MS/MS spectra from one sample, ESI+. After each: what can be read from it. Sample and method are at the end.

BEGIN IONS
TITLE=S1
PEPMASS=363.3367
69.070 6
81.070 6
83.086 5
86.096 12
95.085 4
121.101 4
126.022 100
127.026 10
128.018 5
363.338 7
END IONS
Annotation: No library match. No confident formula. Small ions: 86.096 C5H12N+, 83.086 C6H11+, 81.070 C6H9+, 69.070 C5H9+. Retention 5.9 min.

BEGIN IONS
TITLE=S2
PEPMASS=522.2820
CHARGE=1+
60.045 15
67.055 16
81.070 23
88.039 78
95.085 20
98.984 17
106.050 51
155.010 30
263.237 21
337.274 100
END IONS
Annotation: A weak lead: LPS 18:2, C24H44NO9P, [M+H]+. Retention 5.9 min.
Peaks: 60.045 C2H6NO+; 67.055 C5H7+; 81.070 C6H9+; 88.039 C3H6NO2+; 95.085 C7H11+; 98.984 H4O4P+; 106.050 C3H8NO3+; 155.010 C3H8O5P+; 263.237 C18H31O+; 337.274 C21H37O3+

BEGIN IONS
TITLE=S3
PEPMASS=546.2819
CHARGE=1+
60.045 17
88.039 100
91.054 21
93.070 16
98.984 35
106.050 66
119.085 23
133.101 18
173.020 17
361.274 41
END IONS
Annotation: A weak lead: LPS 20:4, C26H44NO9P, [M+H]+. Retention 5.9 min.
Peaks: 60.045 C2H6NO+; 88.039 C3H6NO2+; 91.054 C7H7+; 93.070 C7H9+; 98.984 H4O4P+; 106.050 C3H8NO3+; 119.085 C9H11+; 133.101 C10H13+; 173.020 C3H10O6P+; 361.274 C23H37O3+

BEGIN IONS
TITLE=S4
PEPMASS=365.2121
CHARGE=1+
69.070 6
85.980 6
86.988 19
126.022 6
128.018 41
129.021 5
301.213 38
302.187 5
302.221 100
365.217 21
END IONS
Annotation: Best ion formula, uncertain: C19H34NaO3S+. This ion alone may not settle the call. Retention 5.9 min.
Peaks: 69.070 C5H9+; 86.988 CH4NaOS+; 301.213 C18H30NaO2+ (loss of CH4OS)

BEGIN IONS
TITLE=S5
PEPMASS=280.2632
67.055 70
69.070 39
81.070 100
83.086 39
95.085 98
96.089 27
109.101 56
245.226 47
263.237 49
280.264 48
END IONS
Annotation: Ion formula C18H34NO+; adduct and structure open. Retention 5.9 min.
Peaks: 67.055 C5H7+; 69.070 C5H9+; 81.070 C6H9+; 83.086 C6H11+; 95.085 C7H11+; 109.101 C8H13+; 245.226 C18H29+ (loss of H2O + NH3); 263.237 C18H31O+ (loss of NH3); 280.264 C18H34NO+ (precursor)

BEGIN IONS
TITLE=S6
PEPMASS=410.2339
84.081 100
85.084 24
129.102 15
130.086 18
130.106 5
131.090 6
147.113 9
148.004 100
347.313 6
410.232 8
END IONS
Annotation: Best ion formula, uncertain: C20H37NNaO4S+. Retention 6.0 min.
Peaks: 84.081 C5H10N+; 130.086 C6H12NO2+; 410.232 C20H37NNaO4S+ (precursor)

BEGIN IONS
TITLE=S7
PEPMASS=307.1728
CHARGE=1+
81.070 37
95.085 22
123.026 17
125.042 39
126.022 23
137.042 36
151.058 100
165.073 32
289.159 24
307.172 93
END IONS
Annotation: Best ion formula, uncertain: C18H27O2S+. Retention 6.0 min.
Peaks: 81.070 C6H9+; 95.085 C7H11+; 123.026 C7H7S+; 125.042 C7H9S+; 137.042 C8H9S+; 151.058 C9H11S+; 165.073 C10H13S+; 307.172 C18H27O2S+ (precursor)

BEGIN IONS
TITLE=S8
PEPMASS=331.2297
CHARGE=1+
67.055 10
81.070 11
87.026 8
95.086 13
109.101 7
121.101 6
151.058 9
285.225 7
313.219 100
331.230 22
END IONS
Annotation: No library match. Formula candidates: C18H35O3S+, score 0.75. Under C18H35O3S+: main product ions: 313.219 C18H33O2S+, 285.225 C17H33OS+, 151.058 C9H11S+, 121.101 C9H13+, 109.101 C8H13+, 95.086 C7H11+, 87.026 C4H7S+, 81.070 C6H9+, 67.055 C5H7+. Neutral losses: H2O to 313.219. Retention 6.0 min.

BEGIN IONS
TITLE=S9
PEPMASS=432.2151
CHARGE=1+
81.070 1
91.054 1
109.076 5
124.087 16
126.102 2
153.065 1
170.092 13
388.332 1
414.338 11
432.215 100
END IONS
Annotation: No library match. No confident formula. Small ions: 170.092 C7H12N3O2+, 153.065 C7H9N2O2+, 126.102 C6H12N3+, 124.087 C6H10N3+, 109.076 C6H9N2+, 91.054 C7H7+, 81.070 C6H9+. Retention 6.0 min.

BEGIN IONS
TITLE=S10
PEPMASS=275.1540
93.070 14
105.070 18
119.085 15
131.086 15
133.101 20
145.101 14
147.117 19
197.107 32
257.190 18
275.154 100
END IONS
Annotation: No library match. Formula candidates: C19H19N2+, score 0.50. Top candidate: [M+H]+ of C19H18N2. Under C19H19N2+: fragments: 197.107 C13H13N2+, 147.117 C11H15+, 145.101 C11H13+, 133.101 C10H13+, 131.086 C10H11+, 119.085 C9H11+, 105.070 C8H9+, 93.070 C7H9+. Neutral losses: C6H6 to 197.107. Retention 6.0 min.

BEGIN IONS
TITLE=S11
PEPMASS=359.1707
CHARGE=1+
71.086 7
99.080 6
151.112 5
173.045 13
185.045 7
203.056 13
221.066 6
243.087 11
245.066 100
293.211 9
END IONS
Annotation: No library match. Formula candidates: C18H31O3S2+, score 0.58; C18H23N4O4+, score 0.13. Under C18H31O3S2+: main product ions: 293.211 C18H29O3+, 245.066 C11H17O2S2+, 243.087 C12H19OS2+, 221.066 C9H17O2S2+, 203.056 C9H15OS2+, 185.045 C9H13S2+, 173.045 C8H13S2+, 151.112 C10H15O+, 99.080 C6H11O+, 71.086 C5H11+. Retention 6.1 min.

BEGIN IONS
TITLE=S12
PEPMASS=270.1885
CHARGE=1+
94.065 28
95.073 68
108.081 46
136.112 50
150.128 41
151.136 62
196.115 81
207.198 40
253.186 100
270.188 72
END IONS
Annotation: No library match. Formula candidates: C15H28NOS+, score 0.90. Top candidate: [M+H]+ of C15H27NOS. Under C15H28NOS+: fragment formulas: 196.115 C11H18NS+, 150.128 C10H16N+, 136.112 C9H14N+, 108.081 C7H10N+, 94.065 C6H8N+. Retention 6.1 min.

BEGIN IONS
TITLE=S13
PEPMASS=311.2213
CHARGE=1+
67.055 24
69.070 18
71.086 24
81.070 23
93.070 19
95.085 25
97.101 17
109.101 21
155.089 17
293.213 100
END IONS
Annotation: Ion formula C18H31O4+; adduct and structure open. Retention 6.1 min.
Peaks: 67.055 C5H7+; 69.070 C5H9+; 71.086 C5H11+; 81.070 C6H9+; 93.070 C7H9+; 95.085 C7H11+; 97.101 C7H13+; 109.101 C8H13+

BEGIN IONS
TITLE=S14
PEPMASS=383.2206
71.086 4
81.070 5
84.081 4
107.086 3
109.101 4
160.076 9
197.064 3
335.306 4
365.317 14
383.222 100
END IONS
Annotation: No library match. No confident formula. Small ions: 109.101 C8H13+, 107.086 C8H11+, 84.081 C5H10N+, 81.070 C6H9+, 71.086 C5H11+. Retention 6.1 min.

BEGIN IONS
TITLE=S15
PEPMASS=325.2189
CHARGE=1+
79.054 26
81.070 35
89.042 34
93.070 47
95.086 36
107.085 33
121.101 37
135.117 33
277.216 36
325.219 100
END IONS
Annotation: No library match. No confident formula. Neutral losses: CH4S to 277.216. Small ions: 135.117 C10H15+, 121.101 C9H13+, 107.085 C8H11+, 95.086 C7H11+, 93.070 C7H9+, 81.070 C6H9+, 79.054 C6H7+. Retention 6.2 min.

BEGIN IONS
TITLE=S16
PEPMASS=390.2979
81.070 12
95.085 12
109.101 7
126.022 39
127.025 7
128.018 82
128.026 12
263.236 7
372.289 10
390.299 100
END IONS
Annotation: Best ion formula, uncertain: C22H41NNaO3+. This ion alone may not settle the call. Retention 6.3 min.

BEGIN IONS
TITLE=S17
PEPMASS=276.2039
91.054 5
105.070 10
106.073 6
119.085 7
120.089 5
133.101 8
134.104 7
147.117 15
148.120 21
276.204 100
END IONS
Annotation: Ion formula C18H27O2+; adduct and structure open. What was isolated is the M+1 isotope of that ion. Retention 6.3 min.

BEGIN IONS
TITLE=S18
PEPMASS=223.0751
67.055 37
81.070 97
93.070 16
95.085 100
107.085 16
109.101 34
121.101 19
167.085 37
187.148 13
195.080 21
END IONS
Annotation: Best ion formula, uncertain: C15H11O2+. Retention 6.3 min.

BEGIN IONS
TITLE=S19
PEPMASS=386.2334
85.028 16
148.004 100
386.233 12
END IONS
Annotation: [M+Na]+ of C18H37NO4S; probably Tau-C16:0, CCCCCCCCCCCCCCCC(=O)NCCS(=O)(=O)O or a near isomer. Class: Fatty Acyls. Retention 6.4 min.
Peaks: 85.028 C4H5O2+; 386.233 C18H37NNaO4S+ (precursor)
Chance of each structure for C18H37NO4S [M+Na]+: 0.23 Tau-C16:0, CCCCCCCCCCCCCCCC(=O)NCCS(=O)(=O)O; 0.77 none of these

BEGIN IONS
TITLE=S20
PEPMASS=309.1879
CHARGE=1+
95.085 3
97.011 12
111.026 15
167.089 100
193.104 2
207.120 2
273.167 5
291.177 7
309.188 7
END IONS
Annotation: Best ion formula, uncertain: C18H29O2S+. Retention 6.4 min.
Peaks: 97.011 C5H5S+; 111.026 C6H7S+; 167.089 C10H15S+; 273.167 C18H25S+ (loss of 2 H2O); 291.177 C18H27OS+ (loss of H2O); 309.188 C18H29O2S+ (precursor)

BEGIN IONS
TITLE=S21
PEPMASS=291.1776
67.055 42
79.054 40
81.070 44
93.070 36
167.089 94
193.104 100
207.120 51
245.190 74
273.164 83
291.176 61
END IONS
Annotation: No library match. No confident formula. Small ions: 93.070 C7H9+, 81.070 C6H9+, 79.054 C6H7+, 67.055 C5H7+. Retention 6.4 min.

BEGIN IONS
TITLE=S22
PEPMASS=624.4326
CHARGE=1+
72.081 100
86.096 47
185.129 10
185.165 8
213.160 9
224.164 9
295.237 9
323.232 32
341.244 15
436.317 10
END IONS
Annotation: [M+H]+ of C32H57N5O7; a weak lead is Chrysogeamide B, CCCCCCC(C)C1CC(=O)NCC(=O)NC(C(C)C)C(=O)NC(CC(C)C)C(=O)NC(C)C(=O)NC(C(C)C)C(=O)O1 or something close to it. Retention 6.4 min.
Peaks: 72.081 C4H10N+; 86.096 C5H12N+; 185.129 C9H17N2O2+; 185.165 C10H21N2O+; 213.160 C11H21N2O2+; 224.164 C13H22NO2+; 323.232 C18H31N2O3+; 341.244 C18H33N2O4+; 436.317 C24H42N3O4+
Chance of each structure for C32H57N5O7 [M+H]+: 0.24 Chrysogeamide B, CCCCCCC(C)C1CC(=O)NCC(=O)NC(C(C)C)C(=O)NC(CC(C)C)C(=O)NC(C)C(=O)NC(C(C)C)C(=O)O1; 0.10 CCCCCCCCC1CC(=O)NCC(=O)NC(C(C)C)C(=O)NC(CC(C)C)C(=O)NC(C)C(=O)NC(C(C)C)C(=O)O1 (in silico); 0.66 none of these

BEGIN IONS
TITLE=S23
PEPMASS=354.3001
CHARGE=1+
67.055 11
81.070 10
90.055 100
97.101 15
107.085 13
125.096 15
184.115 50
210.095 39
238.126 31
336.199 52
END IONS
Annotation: C21H40NO3+; most likely C21H39NO3 as [M+H]+. No structure assigned. Much of the strong signal is not assigned to this ion. Retention 6.5 min.

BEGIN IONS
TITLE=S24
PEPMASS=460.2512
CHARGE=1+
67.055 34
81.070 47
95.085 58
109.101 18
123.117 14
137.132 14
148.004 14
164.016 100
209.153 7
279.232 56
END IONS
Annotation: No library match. Formula candidates: C26H38NO4S+, score 0.71; C20H39NNaO9+, score 0.15. Top candidate: [M+H]+ of C26H37NO4S. Under C26H38NO4S+: fragment formulas: 279.232 C18H31O2+, 209.153 C13H21O2+, 164.016 C8H6NOS+, 137.132 C10H17+, 123.117 C9H15+, 109.101 C8H13+, 95.085 C7H11+, 81.070 C6H9+, 67.055 C5H7+. Retention 6.5 min.

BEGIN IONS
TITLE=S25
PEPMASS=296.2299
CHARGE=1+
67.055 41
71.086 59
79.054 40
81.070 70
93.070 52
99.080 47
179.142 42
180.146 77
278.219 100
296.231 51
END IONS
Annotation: Ion formula C18H31O3+; adduct and structure open. What was isolated is the M+1 isotope of that ion. Retention 6.5 min.

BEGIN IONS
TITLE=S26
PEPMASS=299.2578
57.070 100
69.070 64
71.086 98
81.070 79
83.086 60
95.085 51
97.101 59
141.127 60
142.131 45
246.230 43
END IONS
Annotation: C18H35O3+; most likely C18H34O3 as [M+H]+. No structure assigned. Retention 6.6 min.
Peaks: 57.070 C4H9+; 69.070 C5H9+; 71.086 C5H11+; 81.070 C6H9+; 83.086 C6H11+; 95.085 C7H11+; 97.101 C7H13+; 141.127 C9H17O+
Chance of each structure for C18H34O3 [M+H]+: 0.30 10-Oxooctadecanoic acid, CCCCCCCCC(=O)CCCCCCCCC(=O)O; 0.07 FA 18:1+1O, CCCCCCCCC1OC1CCCCCCCC(=O)O; 0.63 none of these

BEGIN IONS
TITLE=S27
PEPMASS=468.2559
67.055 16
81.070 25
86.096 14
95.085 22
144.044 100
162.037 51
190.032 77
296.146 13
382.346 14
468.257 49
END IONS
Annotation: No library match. Formula candidates: C28H38NO3S+, score 0.73; C22H39NNaO8+, score 0.10. Top candidate: [M+H]+ of C28H37NO3S. Under C28H38NO3S+: peaks explained: 296.146 C19H22NS+, 190.032 C10H8NOS+, 162.037 C9H8NS+, 144.044 C9H6NO+, 95.085 C7H11+, 86.096 C5H12N+, 81.070 C6H9+, 67.055 C5H7+. Retention 6.6 min.

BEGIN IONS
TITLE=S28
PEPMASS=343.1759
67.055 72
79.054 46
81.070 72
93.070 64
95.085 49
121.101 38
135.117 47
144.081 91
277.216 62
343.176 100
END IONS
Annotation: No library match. Formula candidates: C18H23N4O3+, score 0.11. Small ions: 144.081 C10H10N+, 135.117 C10H15+, 121.101 C9H13+, 95.085 C7H11+, 93.070 C7H9+, 81.070 C6H9+, 79.054 C6H7+, 67.055 C5H7+. Retention 6.6 min.

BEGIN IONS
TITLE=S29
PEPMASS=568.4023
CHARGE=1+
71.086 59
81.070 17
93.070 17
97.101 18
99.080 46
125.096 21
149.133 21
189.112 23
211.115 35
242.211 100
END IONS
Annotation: Best ion formula, uncertain: C32H58NO5S+. Retention 6.7 min.
Peaks: 71.086 C5H11+; 81.070 C6H9+; 93.070 C7H9+; 97.101 C7H13+; 99.080 C6H11O+; 125.096 C8H13O+; 149.133 C11H17+; 189.112 C9H17O4+; 211.115 C12H19OS+; 242.211 C14H28NO2+

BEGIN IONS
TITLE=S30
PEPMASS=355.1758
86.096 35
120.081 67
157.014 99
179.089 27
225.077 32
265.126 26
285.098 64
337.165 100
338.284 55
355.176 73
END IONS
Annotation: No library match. No confident formula. Neutral losses: H2O to 337.165. Small ions: 120.081 C8H10N+, 86.096 C5H12N+. Retention 6.7 min.

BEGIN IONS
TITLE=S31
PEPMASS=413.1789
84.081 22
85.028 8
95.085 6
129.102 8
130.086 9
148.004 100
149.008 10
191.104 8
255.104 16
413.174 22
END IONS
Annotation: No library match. No confident formula. Small ions: 130.086 C6H12NO2+, 129.102 C6H13N2O+, 95.085 C7H11+, 85.028 C4H5O2+, 84.081 C5H10N+. Retention 6.7 min.

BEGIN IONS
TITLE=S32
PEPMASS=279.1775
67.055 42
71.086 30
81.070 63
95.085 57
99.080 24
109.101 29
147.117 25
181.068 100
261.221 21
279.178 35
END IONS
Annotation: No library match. Formula candidates: C17H27OS+, score 0.42. Small ions: 147.117 C11H15+, 109.101 C8H13+, 99.080 C6H11O+, 95.085 C7H11+, 81.070 C6H9+, 71.086 C5H11+, 67.055 C5H7+. Retention 6.8 min.

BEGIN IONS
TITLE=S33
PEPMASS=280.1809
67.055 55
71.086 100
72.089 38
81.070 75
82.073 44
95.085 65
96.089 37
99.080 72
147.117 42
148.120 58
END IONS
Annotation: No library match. No confident formula. Small ions: 147.117 C11H15+, 95.085 C7H11+, 81.070 C6H9+, 71.086 C5H11+, 67.055 C5H7+. Retention 6.8 min.

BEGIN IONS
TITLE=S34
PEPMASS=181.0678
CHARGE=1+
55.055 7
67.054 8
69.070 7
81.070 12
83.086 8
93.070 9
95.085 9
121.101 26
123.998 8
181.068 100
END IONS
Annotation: Best ion formula, uncertain: C10H13OS+. Retention 6.8 min.
Peaks: 55.055 C4H7+; 67.054 C5H7+; 69.070 C5H9+; 81.070 C6H9+ (loss of C4H4OS); 83.086 C6H11+ (loss of C4H2OS); 93.070 C7H9+ (loss of C3H4OS); 95.085 C7H11+ (loss of C3H2OS); 121.101 C9H13+ (loss of COS); 123.998 C6H4OS+•; 181.068 C10H13OS+ (precursor)

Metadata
Source given for the study: environmental samples
Instrument: Q Exactive
Preparation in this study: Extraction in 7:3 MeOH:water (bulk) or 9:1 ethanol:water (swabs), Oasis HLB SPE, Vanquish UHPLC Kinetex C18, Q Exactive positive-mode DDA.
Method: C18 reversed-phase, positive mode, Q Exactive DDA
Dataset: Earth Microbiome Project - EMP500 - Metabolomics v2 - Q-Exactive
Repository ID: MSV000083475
